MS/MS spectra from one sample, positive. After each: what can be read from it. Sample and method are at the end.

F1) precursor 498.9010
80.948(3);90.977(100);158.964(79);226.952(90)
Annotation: Reads as salt cluster ion (C7H3O10F6Na6+). Eluted at 7.9 min.

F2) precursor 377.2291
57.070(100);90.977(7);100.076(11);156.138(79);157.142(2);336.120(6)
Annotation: No confident formula. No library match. Eluted at 8.0 min.

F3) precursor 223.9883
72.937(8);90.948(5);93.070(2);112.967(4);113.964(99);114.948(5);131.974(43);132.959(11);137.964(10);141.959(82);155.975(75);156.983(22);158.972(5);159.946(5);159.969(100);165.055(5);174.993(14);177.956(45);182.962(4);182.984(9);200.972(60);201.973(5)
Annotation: Likely inorganic or metal-containing ion. Eluted at 8.0 min.

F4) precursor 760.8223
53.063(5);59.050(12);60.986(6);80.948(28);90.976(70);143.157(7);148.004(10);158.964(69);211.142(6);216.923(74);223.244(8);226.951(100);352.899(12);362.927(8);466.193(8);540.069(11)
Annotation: Reads as salt cluster ion (C10H10O20ClNa12+). Eluted at 8.0 min.

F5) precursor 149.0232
65.039(2) "C5H5+ loss of C3O3";67.935(7);69.046(2);80.948(19);86.007(2);95.049(2);105.034(38) "C7H5O+ loss of CO2";105.070(3);119.951(2);121.028(18) "C7H5O2+ loss of CO";123.964(5);124.968(4);126.972(7);133.077(3);140.952(3);144.983(4);146.975(2);149.024(100) "C8H5O3+ (precursor)"
Annotation: Ion formula probably C8H5O3+. Eluted at 8.0 min.

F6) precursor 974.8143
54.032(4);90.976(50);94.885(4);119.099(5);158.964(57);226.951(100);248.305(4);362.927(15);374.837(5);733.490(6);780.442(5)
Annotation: Reads as salt cluster ion (C14H10O24F6Na13+). Eluted at 8.0 min.

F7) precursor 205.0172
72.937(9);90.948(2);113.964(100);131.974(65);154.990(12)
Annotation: Likely inorganic or metal-containing ion. Eluted at 8.0 min.

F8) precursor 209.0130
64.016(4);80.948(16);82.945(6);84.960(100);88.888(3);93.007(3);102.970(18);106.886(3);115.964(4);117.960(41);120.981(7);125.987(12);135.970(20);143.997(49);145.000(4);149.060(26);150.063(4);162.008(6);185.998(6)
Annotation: Likely inorganic or metal-containing ion. Eluted at 8.0 min.

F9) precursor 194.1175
58.066(14) "C3H8N+";89.060(3);107.049(2);112.967(1);135.044(49) "C8H7O2+ loss of C3H9N";136.048(2);138.066(2);154.123(9);194.118(100) "C11H16NO2+ (precursor)"
Annotation: Tentatively (4-carboxyphenyl)methyl-trimethylazanium, C[N+](C)(C)Cc1ccc(C(=O)O)cc1 (C11H16NO2, [M]+). Eluted at 8.1 min.
Candidates for C11H16NO2 [M]+, with the chance of each: (4-carboxyphenyl)methyl-trimethylazanium, C[N+](C)(C)Cc1ccc(C(=O)O)cc1 0.57; (3-carboxyphenyl)methyl-trimethylazanium, C[N+](C)(C)Cc1cccc(C(=O)O)c1 0.06; none of these 0.37

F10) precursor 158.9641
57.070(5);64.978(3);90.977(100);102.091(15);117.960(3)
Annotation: Likely inorganic or metal-containing ion. Eluted at 8.1 min.

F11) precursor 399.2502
55.055(8) "C4H7+";57.070(100) "C4H9+ (piece *CCCC)";71.086(28) "C5H11+";83.085(6) "C6H11+";85.101(13) "C6H13+";89.060(8) "C4H9O2+";98.984(7) "H4O4P+";101.060(25) "C5H9O2+";101.096(13) "C6H13O+ (piece *CCOCCCC)";111.044(26) "C6H7O2+";121.066(8) "C8H9O+";129.054(43) "C6H9O3+";139.073(7);147.065(27) "C6H11O4+";199.073(40) "C6H16O5P+";243.072(8);271.154(10)
Annotation: Likely Tri(butoxyethyl)phosphate, CCCCOCCOP(=O)(OCCOCCCC)OCCOCCCC (C18H39O7P, [M+H]+). Class: Organic phosphoric acids and derivatives. A better scan would help confirm this. Eluted at 8.1 min.
Candidates for C18H39O7P [M+H]+, with the chance of each: Tri(butoxyethyl)phosphate, CCCCOCCOP(=O)(OCCOCCCC)OCCOCCCC 0.90; none of these 0.10

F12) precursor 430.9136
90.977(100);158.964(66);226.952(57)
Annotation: Reads as salt cluster ion (C6H6O12Na7+). Eluted at 8.1 min.

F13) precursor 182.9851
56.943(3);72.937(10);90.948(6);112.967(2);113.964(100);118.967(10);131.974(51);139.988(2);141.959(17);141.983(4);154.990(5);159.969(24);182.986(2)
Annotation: Likely inorganic or metal-containing ion. Eluted at 8.1 min.

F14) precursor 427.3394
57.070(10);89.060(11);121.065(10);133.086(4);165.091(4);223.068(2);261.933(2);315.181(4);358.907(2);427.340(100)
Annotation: Tentative formulas, best first: C25H47O5+, score 0.35. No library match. Eluted at 8.2 min.

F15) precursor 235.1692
57.070(16) "C4H9+ (piece *C(C)(C)C)";60.009(3);91.956(5);107.060(5);124.087(9);163.845(4);167.080(4);179.106(18) "C11H15O2+ (piece *c1cc(C=O)cc(C(C)(C)C)c1O)";235.169(100) "C15H23O2+ (precursor)"
Annotation: Likely 3,5-Ditert-butyl-4-hydroxybenzaldehyde, CC(C)(C)c1cc(C=O)cc(C(C)(C)C)c1O (C15H22O2, [M+H]+). Eluted at 8.2 min.
Candidates for C15H22O2 [M+H]+, with the chance of each: 3,5-Ditert-butyl-4-hydroxybenzaldehyde, CC(C)(C)c1cc(C=O)cc(C(C)(C)C)c1O 0.72; 3,5-Di-tert-butylsalicylaldehyde, CC(C)(C)c1cc(C=O)c(O)c(C(C)(C)C)c1 0.08; none of these 0.20

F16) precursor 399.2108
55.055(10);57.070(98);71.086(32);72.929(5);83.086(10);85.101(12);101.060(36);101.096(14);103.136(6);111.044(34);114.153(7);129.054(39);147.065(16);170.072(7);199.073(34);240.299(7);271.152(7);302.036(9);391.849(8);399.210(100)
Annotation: No confident formula. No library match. Eluted at 8.2 min.

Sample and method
Acquired on: Q Exactive
Study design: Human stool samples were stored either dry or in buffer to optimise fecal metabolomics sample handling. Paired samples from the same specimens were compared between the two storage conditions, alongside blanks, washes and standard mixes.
This injection: method: C18 RP UHPLC positive, Q Exactive; run type: standard; material: standard mix
Title: Neurogerm Core buffer-stored samples.
